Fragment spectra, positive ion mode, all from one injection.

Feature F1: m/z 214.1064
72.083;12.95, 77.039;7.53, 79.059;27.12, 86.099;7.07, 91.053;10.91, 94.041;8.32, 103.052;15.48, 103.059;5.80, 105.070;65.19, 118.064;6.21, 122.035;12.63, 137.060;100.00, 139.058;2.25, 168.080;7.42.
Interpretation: Tentative composition C10H16NO4+. This ion alone may not settle the call. Confidence 0.62. RT 557 s.
Annotated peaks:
  77.039 C6H5+
  105.070 C8H9+
  118.064 C8H8N+ (loss of C2H8O4)
  122.035 C7H6O2+•
  137.060 C8H9O2+ (loss of C2H7NO2)

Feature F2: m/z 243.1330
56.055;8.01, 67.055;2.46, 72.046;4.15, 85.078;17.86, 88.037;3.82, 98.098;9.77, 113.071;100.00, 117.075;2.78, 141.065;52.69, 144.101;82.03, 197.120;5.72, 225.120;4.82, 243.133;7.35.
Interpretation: Candidate ion formulas, none certain: C11H19N2O4+ 0.87. If right, neutral C11H18N2O4, [M+H]+. Assuming C11H19N2O4+: peaks explained: 144.101 C7H14NO2+, 141.065 C6H9N2O2+, 113.071 C5H9N2O+. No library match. RT 564 s.

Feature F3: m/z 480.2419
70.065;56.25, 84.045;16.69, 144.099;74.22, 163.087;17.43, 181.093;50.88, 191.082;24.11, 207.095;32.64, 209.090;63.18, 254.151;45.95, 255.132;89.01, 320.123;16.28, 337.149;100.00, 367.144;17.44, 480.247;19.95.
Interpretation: Fragments with one fitting formula: 84.045 C4H6NO+, 70.065 C4H8N+. Often a marker: 84.045 (glutamate or glutamine fragment), 70.065 (proline immonium); isomers are possible. Formula: undetermined. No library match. RT 550 s.

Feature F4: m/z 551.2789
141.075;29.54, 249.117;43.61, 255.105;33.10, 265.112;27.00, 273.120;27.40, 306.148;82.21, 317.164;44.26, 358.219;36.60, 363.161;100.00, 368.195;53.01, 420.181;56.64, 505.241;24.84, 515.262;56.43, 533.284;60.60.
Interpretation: Losses from the precursor: 2 H2O to 515.262, C2H6O to 505.241. Formula: undetermined. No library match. RT 568 s.

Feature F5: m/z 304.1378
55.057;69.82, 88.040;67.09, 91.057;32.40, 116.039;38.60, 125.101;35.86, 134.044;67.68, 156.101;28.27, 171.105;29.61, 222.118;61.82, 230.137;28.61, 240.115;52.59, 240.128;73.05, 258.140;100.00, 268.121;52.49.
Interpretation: Tentative composition C13H22NO7+. Much of the strong signal is not assigned to this ion. RT 557 s.

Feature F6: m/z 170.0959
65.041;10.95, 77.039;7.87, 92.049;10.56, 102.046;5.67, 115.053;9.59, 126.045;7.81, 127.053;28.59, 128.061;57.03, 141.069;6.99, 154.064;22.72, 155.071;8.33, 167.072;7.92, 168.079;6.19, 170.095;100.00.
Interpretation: Losses from the precursor: C6H6 to 92.049. Candidate ion formulas, none certain: C12H12N+ 0.94. Assuming C12H12N+: fragment formulas: 154.064 C11H8N+, 141.069 C11H9+, 127.053 C10H7+, 92.049 C6H6N+, 77.039 C6H5+. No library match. RT 550 s.

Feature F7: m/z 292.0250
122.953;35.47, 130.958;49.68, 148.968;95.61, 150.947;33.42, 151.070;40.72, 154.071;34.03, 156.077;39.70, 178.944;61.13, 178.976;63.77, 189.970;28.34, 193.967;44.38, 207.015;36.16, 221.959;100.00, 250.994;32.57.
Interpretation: Likely inorganic or metal-containing ion. This scan alone may not settle the call. Confidence 0.78. RT 558 s.

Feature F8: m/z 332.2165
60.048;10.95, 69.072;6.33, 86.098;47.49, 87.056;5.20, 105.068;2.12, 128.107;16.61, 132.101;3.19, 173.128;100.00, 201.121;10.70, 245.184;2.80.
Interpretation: Tentative composition C15H30N3O5+. The call may need more than this one scan. Confidence 0.83. RT 558 s.
Annotated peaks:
  87.056 C3H7N2O+
  128.107 C7H14NO+
  173.128 C8H17N2O2+

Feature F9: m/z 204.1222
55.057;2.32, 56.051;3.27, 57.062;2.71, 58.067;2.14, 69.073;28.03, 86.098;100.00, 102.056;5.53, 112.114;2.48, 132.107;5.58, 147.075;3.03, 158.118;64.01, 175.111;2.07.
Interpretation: Composition C9H18NO4+; not identified further. This ion alone may not settle the call. RT 569 s.

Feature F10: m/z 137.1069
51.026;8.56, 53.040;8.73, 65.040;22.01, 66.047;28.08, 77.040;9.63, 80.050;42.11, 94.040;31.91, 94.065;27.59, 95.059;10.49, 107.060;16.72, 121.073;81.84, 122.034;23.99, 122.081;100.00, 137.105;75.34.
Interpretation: Fragments with one fitting formula: 122.081 C4H12NO3+, 94.065 C6H8N+, 80.050 C5H6N+. Formula: undetermined. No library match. RT 558 s.

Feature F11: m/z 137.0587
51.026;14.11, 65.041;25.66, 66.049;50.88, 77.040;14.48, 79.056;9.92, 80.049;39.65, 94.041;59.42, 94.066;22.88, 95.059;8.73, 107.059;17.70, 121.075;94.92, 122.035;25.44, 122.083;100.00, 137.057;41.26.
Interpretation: Tentative composition C8H9O2+. Much of the strong signal is not assigned to this ion. RT 557 s.

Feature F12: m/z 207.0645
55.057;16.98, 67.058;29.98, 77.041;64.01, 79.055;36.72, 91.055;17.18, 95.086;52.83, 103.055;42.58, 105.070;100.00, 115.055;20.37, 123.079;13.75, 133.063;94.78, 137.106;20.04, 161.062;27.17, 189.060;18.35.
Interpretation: Likely formula C11H10O4 ([M+H]+, ion C11H11O4+). RT 559 s.

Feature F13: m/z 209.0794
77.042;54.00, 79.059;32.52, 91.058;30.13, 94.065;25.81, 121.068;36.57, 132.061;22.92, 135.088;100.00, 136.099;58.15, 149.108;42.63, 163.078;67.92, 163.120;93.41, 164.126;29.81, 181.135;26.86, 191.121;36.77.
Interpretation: Tentative composition C11H13O4+. Much of the strong signal is not assigned to this ion. RT 570 s.

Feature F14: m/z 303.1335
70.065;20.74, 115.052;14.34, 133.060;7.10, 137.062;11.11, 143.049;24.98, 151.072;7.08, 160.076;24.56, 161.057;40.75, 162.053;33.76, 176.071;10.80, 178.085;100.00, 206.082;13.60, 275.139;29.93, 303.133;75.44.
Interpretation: Tentative composition C16H19N2O4+. The call may need more than this one scan. Confidence 0.61. RT 551 s.
Possible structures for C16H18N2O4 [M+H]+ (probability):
  Cc1ncc(CO)c(C2NCCc3cc(O)c(O)cc32)c1O (13%)
  N=C(CCc1noc2c1C(=O)CCC2)C1=C(O)CCCC1=O (3%)
  not listed (84%)
Annotated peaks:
  70.065 C4H8N+
  133.060 C4H9N2O3+
  143.049 C10H7O+
  151.072 C4H11N2O4+
  160.076 C10H10NO+
  161.057 C5H9N2O4+
  176.071 C10H10NO2+
  206.082 C11H12NO3+ (loss of C5H7NO)
  275.139 C15H19N2O3+ (loss of CO)
  303.133 C16H19N2O4+ (precursor)

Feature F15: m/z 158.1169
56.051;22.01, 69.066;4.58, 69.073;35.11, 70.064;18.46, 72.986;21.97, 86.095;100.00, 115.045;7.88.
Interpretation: Composition C8H16NO2+; not identified further. Possibly formed in the source. RT 569 s.

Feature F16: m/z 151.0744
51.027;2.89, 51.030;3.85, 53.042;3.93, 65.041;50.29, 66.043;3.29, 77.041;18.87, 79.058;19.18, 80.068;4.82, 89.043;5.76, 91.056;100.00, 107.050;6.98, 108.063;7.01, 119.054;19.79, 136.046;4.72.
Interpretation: Tentative composition C9H11O2+. The call may need more than this one scan. Much of the strong signal is not assigned to this ion. RT 556 s.

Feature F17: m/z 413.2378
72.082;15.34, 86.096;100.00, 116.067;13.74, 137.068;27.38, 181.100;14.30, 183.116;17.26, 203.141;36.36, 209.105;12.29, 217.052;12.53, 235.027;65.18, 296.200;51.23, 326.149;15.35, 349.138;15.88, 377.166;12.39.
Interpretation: Fragments with one fitting formula: 86.096 C5H12N+, 72.082 C4H10N+. Often a marker: 86.096 (leucine or isoleucine immonium); isomers are possible. Formula: undetermined. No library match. RT 559 s.

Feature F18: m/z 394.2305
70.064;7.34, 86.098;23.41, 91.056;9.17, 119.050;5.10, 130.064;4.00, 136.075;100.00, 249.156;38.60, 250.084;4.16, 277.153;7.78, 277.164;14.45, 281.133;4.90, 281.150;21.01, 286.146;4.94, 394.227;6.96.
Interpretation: [M+H]+ of C20H31N3O5; a weak lead is Ile-Tyr-Val, CCC(C)C(N)C(=O)NC(Cc1ccc(O)cc1)C(=O)NC(C(=O)O)C(C)C or something close to it. Confidence 0.52. RT 566 s.
Possible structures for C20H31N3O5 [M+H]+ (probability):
  Ile-Tyr-Val, CCC(C)C(N)C(=O)NC(Cc1ccc(O)cc1)C(=O)NC(C(=O)O)C(C)C (28%)
  Tyr-Ile-Val, CCC(C)C(NC(=O)C(N)Cc1ccc(O)cc1)C(=O)NC(C(=O)O)C(C)C (5%)
  Leu-Tyr-Val, CC(C)CC(N)C(=O)NC(Cc1ccc(O)cc1)C(=O)NC(C(=O)O)C(C)C (5%)
  Tyr-Leu-Val, CC(C)CC(NC(=O)C(N)Cc1ccc(O)cc1)C(=O)NC(C(=O)O)C(C)C (4%)
  not listed (58%)
Annotated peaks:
  70.064 C4H8N+
  86.098 C5H12N+
  119.050 C8H7O+
  136.075 C8H10NO+
  277.153 C15H21N2O3+
  281.150 C14H21N2O4+
  286.146 C17H20NO3+

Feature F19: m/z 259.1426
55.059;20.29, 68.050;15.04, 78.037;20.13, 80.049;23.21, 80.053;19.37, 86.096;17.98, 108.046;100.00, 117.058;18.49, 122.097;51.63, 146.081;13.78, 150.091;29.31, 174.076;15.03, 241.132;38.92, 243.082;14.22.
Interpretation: Losses from the precursor: H2O to 241.132. Fragments with one fitting formula: 122.097 C8H12N+, 86.096 C5H12N+, 68.050 C4H6N+. Often a marker: 86.096 (leucine or isoleucine immonium); isomers are possible. Formula: undetermined. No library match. RT 550 s.

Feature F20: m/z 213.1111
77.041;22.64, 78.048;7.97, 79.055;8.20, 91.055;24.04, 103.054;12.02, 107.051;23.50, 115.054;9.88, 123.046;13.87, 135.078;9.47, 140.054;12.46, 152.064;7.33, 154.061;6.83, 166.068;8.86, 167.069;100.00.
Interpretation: Tentative composition C11H17O4+. This scan alone may not settle the call. RT 549 s.

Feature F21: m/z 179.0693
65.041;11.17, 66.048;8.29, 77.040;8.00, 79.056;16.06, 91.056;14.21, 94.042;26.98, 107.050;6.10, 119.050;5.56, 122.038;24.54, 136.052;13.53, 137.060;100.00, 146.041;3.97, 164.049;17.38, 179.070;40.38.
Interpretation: Losses from the precursor: C2H2O to 137.060. Candidate ion formulas, none certain: C10H11O3+ 0.93. Assuming C10H11O3+: fragment formulas: 137.060 C8H9O2+, 119.050 C8H7O+, 107.050 C7H7O+. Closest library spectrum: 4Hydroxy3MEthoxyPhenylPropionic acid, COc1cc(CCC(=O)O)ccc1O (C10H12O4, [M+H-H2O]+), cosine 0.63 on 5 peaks; too weak to name it. RT 557 s.

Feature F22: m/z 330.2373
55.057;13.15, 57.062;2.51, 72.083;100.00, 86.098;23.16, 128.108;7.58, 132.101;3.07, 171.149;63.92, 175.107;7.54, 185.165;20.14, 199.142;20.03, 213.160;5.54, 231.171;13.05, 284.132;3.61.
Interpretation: Tentative composition C16H32N3O4+. This scan alone may not settle the call. Much of the strong signal is not assigned to this ion. RT 557 s.

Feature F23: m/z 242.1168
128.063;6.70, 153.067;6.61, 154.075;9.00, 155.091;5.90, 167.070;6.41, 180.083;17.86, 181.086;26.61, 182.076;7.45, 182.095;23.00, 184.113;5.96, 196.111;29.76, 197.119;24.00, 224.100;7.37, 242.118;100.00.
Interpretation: Likely formula C15H15NO2 ([M+H]+, ion C15H16NO2+). RT 551 s.

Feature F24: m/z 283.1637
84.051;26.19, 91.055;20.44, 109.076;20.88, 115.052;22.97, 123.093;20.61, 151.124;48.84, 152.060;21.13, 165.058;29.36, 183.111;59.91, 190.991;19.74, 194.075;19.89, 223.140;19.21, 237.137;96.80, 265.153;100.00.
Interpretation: Losses from the precursor: H2O to 265.153. Fragments with one fitting formula: 109.076 C6H9N2+. Formula: undetermined. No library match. RT 563 s.

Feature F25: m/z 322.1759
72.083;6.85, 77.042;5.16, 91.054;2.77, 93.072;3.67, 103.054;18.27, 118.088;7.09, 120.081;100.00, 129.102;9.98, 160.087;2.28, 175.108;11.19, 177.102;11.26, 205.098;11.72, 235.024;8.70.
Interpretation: [M+H]+ of C16H23N3O4; a weak lead is Phe-Gly-Val, CC(C)C(NC(=O)CNC(=O)C(N)Cc1ccccc1)C(=O)O or something close to it. Likely class: Polypeptides. Confidence 0.56. RT 552 s.
Possible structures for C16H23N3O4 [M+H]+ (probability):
  Phe-Gly-Val, CC(C)C(NC(=O)CNC(=O)C(N)Cc1ccccc1)C(=O)O (56%)
  not listed (44%)
Annotated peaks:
  103.054 C8H7+
  120.081 C8H10N+
  129.102 C6H13N2O+
  175.108 C7H15N2O3+
  177.102 C10H13N2O+
  205.098 C11H13N2O2+

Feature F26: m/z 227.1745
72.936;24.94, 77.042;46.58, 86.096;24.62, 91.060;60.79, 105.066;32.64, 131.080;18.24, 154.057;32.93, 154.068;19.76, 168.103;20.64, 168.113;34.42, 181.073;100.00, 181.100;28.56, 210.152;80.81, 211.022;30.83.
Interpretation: Losses from the precursor: C3H9N to 168.103. Fragments with one fitting formula: 86.096 C5H12N+. Often a marker: 86.096 (leucine or isoleucine immonium); isomers are possible. Formula: undetermined. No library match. RT 565 s.

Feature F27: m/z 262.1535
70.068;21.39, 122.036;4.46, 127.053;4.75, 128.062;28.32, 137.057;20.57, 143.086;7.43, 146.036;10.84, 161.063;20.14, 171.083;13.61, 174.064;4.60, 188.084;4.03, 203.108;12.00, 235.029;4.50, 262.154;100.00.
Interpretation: Fragments with one fitting formula: 143.086 C11H11+. Formula: undetermined. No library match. RT 558 s.

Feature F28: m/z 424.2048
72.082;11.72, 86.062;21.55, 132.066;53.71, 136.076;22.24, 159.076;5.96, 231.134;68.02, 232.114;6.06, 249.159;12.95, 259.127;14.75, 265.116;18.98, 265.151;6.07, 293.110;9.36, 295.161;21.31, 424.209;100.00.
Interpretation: Likely formula C20H29N3O7 ([M+H]+, ion C20H30N3O7+). Likely class: Polypeptides. This scan alone may not settle the call. Confidence 0.90. RT 558 s.
Annotated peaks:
  72.082 C4H10N+
  132.066 C5H10NO3+
  136.076 C8H10NO+
  159.076 C6H11N2O3+
  231.134 C10H19N2O4+
  232.114 C17H14N+
  249.159 C14H21N2O2+
  424.209 C20H30N3O7+ (precursor)

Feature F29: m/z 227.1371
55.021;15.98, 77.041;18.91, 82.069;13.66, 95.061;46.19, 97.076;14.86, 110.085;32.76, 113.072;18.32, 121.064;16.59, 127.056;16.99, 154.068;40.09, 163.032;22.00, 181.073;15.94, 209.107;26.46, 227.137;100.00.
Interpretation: Fragments with one fitting formula: 97.076 C5H9N2+. Formula: undetermined. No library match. RT 550 s.

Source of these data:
Source given for the study: vinegar
Mass spectrometer: Agilent 5977B,  TripleTOF5600
Sample: material: commercial vinegar
Title: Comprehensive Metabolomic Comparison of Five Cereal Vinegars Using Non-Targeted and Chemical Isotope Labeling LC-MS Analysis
Keywords: GC-MS, LC-MS
